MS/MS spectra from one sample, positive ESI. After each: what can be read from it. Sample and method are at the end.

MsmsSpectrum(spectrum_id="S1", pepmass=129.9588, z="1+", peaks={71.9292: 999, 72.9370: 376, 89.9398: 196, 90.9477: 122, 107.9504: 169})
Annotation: Reads as inorganic or metal-containing ion. Confidence 0.80. Eluted at 0.5 min.

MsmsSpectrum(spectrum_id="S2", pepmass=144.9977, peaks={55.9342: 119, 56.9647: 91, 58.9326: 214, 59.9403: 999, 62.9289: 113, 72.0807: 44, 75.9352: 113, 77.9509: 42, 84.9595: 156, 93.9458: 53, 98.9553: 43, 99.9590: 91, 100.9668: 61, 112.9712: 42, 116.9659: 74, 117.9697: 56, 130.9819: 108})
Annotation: Reads as inorganic or metal-containing ion. Confidence 0.65. Eluted at 0.7 min.

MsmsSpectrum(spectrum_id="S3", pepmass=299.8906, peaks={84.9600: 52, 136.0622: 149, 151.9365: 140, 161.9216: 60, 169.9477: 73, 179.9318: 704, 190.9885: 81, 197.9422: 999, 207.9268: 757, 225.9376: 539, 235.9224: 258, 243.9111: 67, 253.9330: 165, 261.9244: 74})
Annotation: Reads as inorganic or metal-containing ion. Confidence 0.65. Eluted at 0.7 min.

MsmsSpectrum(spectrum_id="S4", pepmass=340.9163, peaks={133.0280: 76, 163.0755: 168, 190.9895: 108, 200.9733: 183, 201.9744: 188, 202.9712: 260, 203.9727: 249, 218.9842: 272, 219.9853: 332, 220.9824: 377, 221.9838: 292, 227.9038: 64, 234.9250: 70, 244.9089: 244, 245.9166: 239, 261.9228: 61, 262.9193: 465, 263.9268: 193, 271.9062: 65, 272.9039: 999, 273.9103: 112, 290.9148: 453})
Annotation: Reads as inorganic or metal-containing ion. Confidence 0.80. Eluted at 0.7 min.

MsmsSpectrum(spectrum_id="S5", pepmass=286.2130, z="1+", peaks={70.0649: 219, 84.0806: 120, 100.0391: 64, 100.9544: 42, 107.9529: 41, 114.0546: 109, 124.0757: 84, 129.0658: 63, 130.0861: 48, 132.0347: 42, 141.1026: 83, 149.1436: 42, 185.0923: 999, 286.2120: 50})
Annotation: C14H28N3O3+; most likely C14H27N3O3 as [M+H]+. No structure assigned. Confidence 0.79. Eluted at 0.8 min.
Fragment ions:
  70.0649: C4H8N+
  84.0806: C5H10N+
  100.0391: C4H6NO2+ (loss of C10H22N2O)
  114.0546: C5H8NO2+ (loss of C9H20N2O)
  124.0757: C7H10NO+ (loss of C7H18N2O2)
  129.0658: C5H9N2O2+ (loss of C9H19NO)
  130.0861: C6H12NO2+ (loss of C8H16N2O)
  141.1026: C7H13N2O+ (loss of C7H15NO2)
  185.0923: C8H13N2O3+ (loss of C6H15N)
  286.2120: precursor

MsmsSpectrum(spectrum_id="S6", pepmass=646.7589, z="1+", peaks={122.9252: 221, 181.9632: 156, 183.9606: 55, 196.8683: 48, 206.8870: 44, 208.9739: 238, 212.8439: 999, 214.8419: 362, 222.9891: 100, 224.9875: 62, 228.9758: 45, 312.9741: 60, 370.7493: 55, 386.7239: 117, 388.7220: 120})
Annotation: Reads as inorganic or metal-containing ion. Confidence 0.65. Eluted at 0.8 min.

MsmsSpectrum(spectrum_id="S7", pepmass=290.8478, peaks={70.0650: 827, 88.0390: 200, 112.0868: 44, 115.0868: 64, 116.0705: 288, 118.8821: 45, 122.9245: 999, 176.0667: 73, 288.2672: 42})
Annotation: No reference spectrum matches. Formula: undetermined. By mass alone: 88.0390 C3H6NO2+, 70.0650 C4H8N+. Commonly read as 70.0650 (proline immonium), though other structures fit. Eluted at 0.8 min.

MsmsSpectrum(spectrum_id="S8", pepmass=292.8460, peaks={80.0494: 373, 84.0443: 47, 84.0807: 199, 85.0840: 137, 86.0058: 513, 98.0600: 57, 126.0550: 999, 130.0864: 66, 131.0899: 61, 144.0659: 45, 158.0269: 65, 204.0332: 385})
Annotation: Reads as inorganic or metal-containing ion. A better scan would help confirm this. Confidence 0.76. Eluted at 0.8 min.

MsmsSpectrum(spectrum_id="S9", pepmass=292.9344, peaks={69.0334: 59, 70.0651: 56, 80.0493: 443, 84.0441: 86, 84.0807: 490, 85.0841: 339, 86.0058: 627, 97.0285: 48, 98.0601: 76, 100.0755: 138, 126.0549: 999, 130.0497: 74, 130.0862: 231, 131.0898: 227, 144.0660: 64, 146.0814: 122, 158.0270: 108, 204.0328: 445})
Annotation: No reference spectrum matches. Formula: undetermined. By mass alone: 84.0807 C5H10N+, 84.0441 C4H6NO+, 80.0493 C5H6N+, 70.0651 C4H8N+, 69.0334 C4H5O+. Commonly read as 84.0807 (lysine or pipecolate immonium), though other structures fit. Eluted at 0.8 min.

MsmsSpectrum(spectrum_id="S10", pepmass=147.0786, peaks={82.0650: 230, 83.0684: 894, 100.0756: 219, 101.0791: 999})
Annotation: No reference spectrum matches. Formula: undetermined. By mass alone: 82.0650 C5H8N+. Eluted at 0.8 min.

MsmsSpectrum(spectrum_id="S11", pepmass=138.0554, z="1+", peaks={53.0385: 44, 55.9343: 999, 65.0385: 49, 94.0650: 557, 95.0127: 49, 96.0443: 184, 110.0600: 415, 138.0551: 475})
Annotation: Composition C7H8NO2+; not identified further. Confidence 0.99. Eluted at 0.8 min.
Fragment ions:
  53.0385: C4H5+ (loss of C3H3NO2)
  65.0385: C5H5+ (loss of C2H3NO2)
  94.0650: C6H8N+ (loss of CO2)
  95.0127: C5H3O2+ (loss of C2H5N)
  96.0443: C5H6NO+ (loss of C2H2O)
  110.0600: C6H8NO+ (loss of CO)
  138.0551: precursor

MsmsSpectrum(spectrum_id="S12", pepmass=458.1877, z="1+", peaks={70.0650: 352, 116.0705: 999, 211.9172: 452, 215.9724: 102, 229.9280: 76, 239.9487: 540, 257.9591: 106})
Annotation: Ion formula probably C17H32NO13+. Confidence 0.70. Eluted at 0.9 min.
Ranked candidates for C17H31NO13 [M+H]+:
  0.13 CC(C)(OCC1OC(OC2OC(CO)C(O)C(O)C2O)C(O)C(O)C1O)C(N)C(=O)O
  0.03 CC(=O)NC(COC1OC(CO)C(O)C(O)C1O)COC1OC(CO)C(O)C(O)C1O
  0.84 not listed
Fragment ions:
  70.0650: C4H8N+
  116.0705: C5H10NO2+

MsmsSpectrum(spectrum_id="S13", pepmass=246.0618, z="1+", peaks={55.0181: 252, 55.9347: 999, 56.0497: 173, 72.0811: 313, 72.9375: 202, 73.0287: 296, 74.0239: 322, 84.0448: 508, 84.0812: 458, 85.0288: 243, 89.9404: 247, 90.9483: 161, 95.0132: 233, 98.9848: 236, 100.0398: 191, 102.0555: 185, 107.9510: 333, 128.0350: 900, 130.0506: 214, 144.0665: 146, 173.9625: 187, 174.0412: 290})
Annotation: Ion formula probably C9H12NO7+. This ion alone may not settle the call. Confidence 0.72. Eluted at 0.9 min.
Fragment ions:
  55.0181: C3H3O+ (loss of C6H9NO6)
  56.0497: C3H6N+ (loss of C6H6O7)
  73.0287: C3H5O2+ (loss of C6H7NO5)
  74.0239: C2H4NO2+ (loss of C7H8O5)
  84.0448: C4H6NO+ (loss of C5H6O6)
  84.0812: C5H10N+ (loss of C4H2O7)
  85.0288: C4H5O2+ (loss of C5H7NO5)
  95.0132: C5H3O2+ (loss of C4H9NO5)
  100.0398: C4H6NO2+ (loss of C5H6O5)
  102.0555: C4H8NO2+ (loss of C5H4O5)
  128.0350: C5H6NO3+ (loss of C4H6O4)
  130.0506: C5H8NO3+ (loss of C4H4O4)

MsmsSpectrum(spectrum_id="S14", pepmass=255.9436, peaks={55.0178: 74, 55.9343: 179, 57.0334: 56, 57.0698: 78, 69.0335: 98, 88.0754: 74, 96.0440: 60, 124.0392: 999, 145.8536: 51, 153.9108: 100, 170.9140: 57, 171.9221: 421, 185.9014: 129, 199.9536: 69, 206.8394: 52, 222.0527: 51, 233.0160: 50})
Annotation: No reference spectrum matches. Formula: undetermined. By mass alone: 55.0178 C3H3O+. Eluted at 0.9 min.

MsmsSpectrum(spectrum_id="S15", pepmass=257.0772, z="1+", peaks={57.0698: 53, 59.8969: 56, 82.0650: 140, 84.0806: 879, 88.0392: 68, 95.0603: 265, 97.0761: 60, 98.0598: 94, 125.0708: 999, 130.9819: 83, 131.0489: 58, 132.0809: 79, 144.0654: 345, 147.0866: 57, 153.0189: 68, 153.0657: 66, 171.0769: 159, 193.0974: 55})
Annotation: Composition C10H13N2O6+; not identified further. A better scan would help confirm this. Confidence 0.94. Eluted at 0.9 min.
Ranked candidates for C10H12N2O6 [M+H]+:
  0.10 Cn1cncc1CC(OC(=O)CC(=O)O)C(=O)O (in silico)
  0.90 not listed
Fragment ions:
  57.0698: C4H9+
  82.0650: C5H8N+ (loss of C5H5NO6)
  84.0806: C5H10N+ (loss of C5H3NO6)
  88.0392: C3H6NO2+ (loss of C7H7NO4)
  95.0603: C5H7N2+ (loss of C5H6O6)
  97.0761: C5H9N2+ (loss of C5H4O6)
  98.0598: C5H8NO+ (loss of C5H5NO5)
  125.0708: C6H9N2O+ (loss of C4H4O5)
  131.0489: C9H7O+ (loss of CH6N2O5)
  132.0809: C9H10N+ (loss of CH3NO6)
  144.0654: C6H10NO3+ (loss of C4H3NO3)
  153.0189: C7H5O4+ (loss of C3H8N2O2)
  153.0657: C7H9N2O2+ (loss of C3H4O4)
  171.0769: C7H11N2O3+ (loss of C3H2O3)

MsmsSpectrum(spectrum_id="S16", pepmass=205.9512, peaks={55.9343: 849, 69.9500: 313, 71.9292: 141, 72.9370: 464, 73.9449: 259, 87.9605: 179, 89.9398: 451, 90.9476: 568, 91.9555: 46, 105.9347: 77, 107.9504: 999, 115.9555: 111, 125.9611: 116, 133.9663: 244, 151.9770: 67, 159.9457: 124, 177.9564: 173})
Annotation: Reads as inorganic or metal-containing ion. Confidence 0.80. Eluted at 0.9 min.

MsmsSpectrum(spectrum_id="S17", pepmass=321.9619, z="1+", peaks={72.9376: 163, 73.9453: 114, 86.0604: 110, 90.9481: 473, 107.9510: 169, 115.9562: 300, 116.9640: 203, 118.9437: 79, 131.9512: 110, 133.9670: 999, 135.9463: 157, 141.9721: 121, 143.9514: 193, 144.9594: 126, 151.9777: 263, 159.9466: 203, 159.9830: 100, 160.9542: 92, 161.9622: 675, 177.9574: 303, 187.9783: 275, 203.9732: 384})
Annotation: Reads as inorganic or metal-containing ion. Confidence 0.80. Eluted at 0.9 min.

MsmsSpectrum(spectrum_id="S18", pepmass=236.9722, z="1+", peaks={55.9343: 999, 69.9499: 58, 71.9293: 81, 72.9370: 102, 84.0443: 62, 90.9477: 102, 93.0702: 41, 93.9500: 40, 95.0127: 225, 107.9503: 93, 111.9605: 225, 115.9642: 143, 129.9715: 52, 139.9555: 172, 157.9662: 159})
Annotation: Reads as inorganic or metal-containing ion. Confidence 0.80. Eluted at 1.0 min.

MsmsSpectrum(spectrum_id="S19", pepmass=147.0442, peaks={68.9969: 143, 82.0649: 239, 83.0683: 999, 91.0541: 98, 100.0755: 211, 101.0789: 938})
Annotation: Ion formula probably C9H7O2+. Some main peaks are unassigned, so the spectrum may be mixed. Eluted at 1.0 min.

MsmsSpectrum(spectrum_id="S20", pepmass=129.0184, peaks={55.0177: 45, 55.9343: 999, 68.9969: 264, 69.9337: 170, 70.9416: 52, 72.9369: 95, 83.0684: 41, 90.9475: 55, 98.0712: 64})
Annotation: Ion formula probably C5H5O4+. Some main peaks are unassigned, so the spectrum may be mixed. Eluted at 1.1 min.

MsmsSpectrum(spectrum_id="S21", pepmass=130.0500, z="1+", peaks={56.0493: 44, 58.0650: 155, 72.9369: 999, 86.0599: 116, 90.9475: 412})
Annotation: C5H8NO3+; most likely C5H7NO3 as [M+H]+. No structure assigned. Some main peaks are unassigned, so the spectrum may be mixed. Eluted at 1.1 min.

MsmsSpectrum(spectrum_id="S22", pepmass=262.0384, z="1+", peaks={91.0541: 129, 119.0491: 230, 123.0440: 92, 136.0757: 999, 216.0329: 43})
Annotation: Tentatively tyrosine O-sulfate, NC(Cc1ccc(OS(=O)(=O)O)cc1)C(=O)O (C9H11NO6S, [M+H]+). Confidence 0.68. Eluted at 1.1 min.
Ranked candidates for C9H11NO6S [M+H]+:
  0.68 tyrosine O-sulfate, NC(Cc1ccc(OS(=O)(=O)O)cc1)C(=O)O
  0.32 not listed
Fragment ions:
  91.0541: C7H7+ (loss of C2H5NO6S)
  119.0491: C8H7O+ (loss of CH5NO5S)
  123.0440: C7H7O2+ (loss of C2H5NO4S)
  136.0757: C8H10NO+ (loss of CH2O5S)
  216.0329: C8H10NO4S+ (loss of CH2O2)

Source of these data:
Sample origin: Piper
MS platform: Orbitrap ID-X
Preparation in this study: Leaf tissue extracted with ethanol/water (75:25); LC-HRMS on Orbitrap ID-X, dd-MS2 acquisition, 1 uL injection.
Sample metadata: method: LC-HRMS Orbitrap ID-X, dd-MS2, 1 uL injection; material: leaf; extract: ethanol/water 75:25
Dataset: Piper Plants LC-HRMS Screening
